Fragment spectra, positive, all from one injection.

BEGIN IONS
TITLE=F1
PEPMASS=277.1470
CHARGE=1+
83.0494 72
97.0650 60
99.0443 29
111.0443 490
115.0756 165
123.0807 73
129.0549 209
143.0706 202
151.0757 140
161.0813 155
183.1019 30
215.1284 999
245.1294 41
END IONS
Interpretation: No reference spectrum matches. Tentative formulas, best first: C13H25O4S+ 0.75. If right, neutral C13H24O4S, [M+H]+. Under C13H25O4S+: fragment formulas: 215.1284 C11H19O4+, 161.0813 C7H13O4+, 151.0757 C9H11O2+, 143.0706 C7H11O3+, 129.0549 C6H9O3+, 123.0807 C8H11O+, 115.0756 C6H11O2+, 111.0443 C6H7O2+, 97.0650 C6H9O+, 83.0494 C5H7O+. Observed at 233 s.

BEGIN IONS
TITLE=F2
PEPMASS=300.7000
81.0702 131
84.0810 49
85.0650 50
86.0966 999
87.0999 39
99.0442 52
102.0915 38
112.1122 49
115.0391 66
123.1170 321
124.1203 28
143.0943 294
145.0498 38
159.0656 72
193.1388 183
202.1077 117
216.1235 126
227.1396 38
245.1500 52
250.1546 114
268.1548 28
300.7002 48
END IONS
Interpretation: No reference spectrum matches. No confident formula. Small ions: 99.0442 C5H7O2+, 86.0966 C5H12N+, 85.0650 C5H9O+, 81.0702 C6H9+. Observed at 225 s.

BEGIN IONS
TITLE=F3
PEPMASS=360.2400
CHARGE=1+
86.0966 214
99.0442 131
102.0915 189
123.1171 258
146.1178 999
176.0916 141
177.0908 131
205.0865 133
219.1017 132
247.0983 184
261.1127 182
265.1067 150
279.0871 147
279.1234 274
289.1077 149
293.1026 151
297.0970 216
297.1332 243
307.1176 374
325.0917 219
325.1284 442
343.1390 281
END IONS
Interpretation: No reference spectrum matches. No confident formula. Small ions: 146.1178 C7H16NO2+, 123.1171 C9H15+, 102.0915 C5H12NO+, 99.0442 C5H7O2+, 86.0966 C5H12N+. Observed at 228 s.

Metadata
Source given for the study: environmental samples
Instrument: Q Exactive
Study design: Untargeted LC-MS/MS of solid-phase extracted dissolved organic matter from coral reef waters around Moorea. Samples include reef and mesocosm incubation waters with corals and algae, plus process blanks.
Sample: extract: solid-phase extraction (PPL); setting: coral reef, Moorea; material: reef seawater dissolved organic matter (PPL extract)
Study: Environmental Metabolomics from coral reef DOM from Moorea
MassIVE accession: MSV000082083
